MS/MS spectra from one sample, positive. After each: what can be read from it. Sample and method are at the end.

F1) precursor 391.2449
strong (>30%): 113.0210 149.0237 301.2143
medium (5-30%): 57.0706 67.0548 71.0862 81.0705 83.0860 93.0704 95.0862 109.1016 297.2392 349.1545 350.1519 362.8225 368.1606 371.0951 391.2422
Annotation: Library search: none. No formula scored well. Small ions: 109.1016 C8H13+, 95.0862 C7H11+, 93.0704 C7H9+, 83.0860 C6H11+, 81.0705 C6H9+, 71.0862 C5H11+, 67.0548 C5H7+, 57.0706 C4H9+. tR 11.2 min.

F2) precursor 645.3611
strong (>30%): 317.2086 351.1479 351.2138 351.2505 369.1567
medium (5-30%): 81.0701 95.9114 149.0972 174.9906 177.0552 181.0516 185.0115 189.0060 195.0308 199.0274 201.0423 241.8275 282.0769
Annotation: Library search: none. No formula scored well. Small ions: 81.0701 C6H9+. tR 11.2 min.

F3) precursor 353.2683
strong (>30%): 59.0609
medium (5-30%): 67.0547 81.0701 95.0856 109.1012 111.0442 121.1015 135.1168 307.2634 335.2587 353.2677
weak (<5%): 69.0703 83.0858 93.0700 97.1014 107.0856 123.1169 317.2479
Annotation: Ion formula C21H37O4+; adduct and structure open. Some main peaks are unassigned, so the spectrum may be mixed. tR 11.2 min.

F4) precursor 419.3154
strong (>30%): 57.0704 71.0859 85.1014 149.0235
medium (5-30%): 317.1724
Annotation: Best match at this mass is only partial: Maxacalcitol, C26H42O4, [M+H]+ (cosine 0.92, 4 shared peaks). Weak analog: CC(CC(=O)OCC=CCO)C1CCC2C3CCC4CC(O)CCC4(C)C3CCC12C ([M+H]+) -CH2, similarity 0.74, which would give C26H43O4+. Candidate ion formulas, none certain: C26H43O4+ (80% of fragment height). Assuming C26H43O4+: fragments: 149.0235 C8H5O3+, 85.1014 C6H13+, 71.0859 C5H11+, 57.0704 C4H9+. tR 11.3 min.

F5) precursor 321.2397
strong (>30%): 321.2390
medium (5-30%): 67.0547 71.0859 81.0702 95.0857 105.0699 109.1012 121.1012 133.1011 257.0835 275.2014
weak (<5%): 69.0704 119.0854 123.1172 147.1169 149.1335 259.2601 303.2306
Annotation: Tentative composition C18H34NaO3+. Another ion of the same compound would help confirm this. tR 11.3 min.
Annotated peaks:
67.0547: C5H7+
69.0704: C5H9+
71.0859: C5H11+
81.0702: C6H9+
95.0857: C7H11+
105.0699: C8H9+
109.1012: C8H13+
119.0854: C9H11+
123.1172: C9H15+ (C9H19NaO3 lost)
147.1169: C11H15+ (C7H19NaO3 lost)
149.1335: C11H17+ (C7H17NaO3 lost)
303.2306: C18H32NaO2+ (H2O lost)
321.2390: C18H34NaO3+ precursor

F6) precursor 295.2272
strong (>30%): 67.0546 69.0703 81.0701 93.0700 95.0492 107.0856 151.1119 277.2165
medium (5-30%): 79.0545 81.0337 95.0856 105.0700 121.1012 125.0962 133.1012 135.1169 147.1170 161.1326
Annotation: C18H31O3+; most likely C18H30O3 as [M+H]+. No structure assigned. Likely class: Fatty Acyls. tR 11.3 min.
Annotated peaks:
67.0546: C5H7+
69.0703: C5H9+
79.0545: C6H7+
81.0337: C5H5O+
81.0701: C6H9+
93.0700: C7H9+
95.0492: C6H7O+
95.0856: C7H11+
105.0700: C8H9+ (C10H22O3 lost)
107.0856: C8H11+ (C10H20O3 lost)
125.0962: C8H13O+ (C10H18O2 lost)
147.1170: C11H15+ (C7H16O3 lost)
151.1119: C10H15O+ (C8H16O2 lost)
161.1326: C12H17+ (C6H14O3 lost)
277.2165: C18H29O2+ (H2O lost)

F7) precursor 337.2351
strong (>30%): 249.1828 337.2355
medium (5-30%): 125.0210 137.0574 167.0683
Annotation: Tentative composition C18H34NaO4+. Another ion of the same compound would help confirm this. tR 11.3 min.
Annotated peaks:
125.0210: C4H6NaO3+
137.0574: C6H10NaO2+
167.0683: C7H12NaO3+ (C11H22O lost)
249.1828: C14H26NaO2+ (C4H8O2 lost)
337.2355: C18H34NaO4+ precursor

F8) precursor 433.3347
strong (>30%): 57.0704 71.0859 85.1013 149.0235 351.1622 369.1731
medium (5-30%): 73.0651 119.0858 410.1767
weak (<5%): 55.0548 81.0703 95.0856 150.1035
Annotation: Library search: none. Candidate ion formulas, none certain: C24H49O4S+ (69% of fragment height). Small ions: 119.0858 C9H11+, 85.1013 C6H13+, 73.0651 C4H9O+, 71.0859 C5H11+, 57.0704 C4H9+. tR 11.3 min.

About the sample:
MS platform: Q Exactive
Study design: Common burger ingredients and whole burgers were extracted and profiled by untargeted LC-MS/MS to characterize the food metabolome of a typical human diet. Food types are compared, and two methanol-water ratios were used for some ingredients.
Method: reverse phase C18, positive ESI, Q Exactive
Extract: methanol-water 1:1
Material: Pickles
Project: Burger ingredients common human diet
Tags: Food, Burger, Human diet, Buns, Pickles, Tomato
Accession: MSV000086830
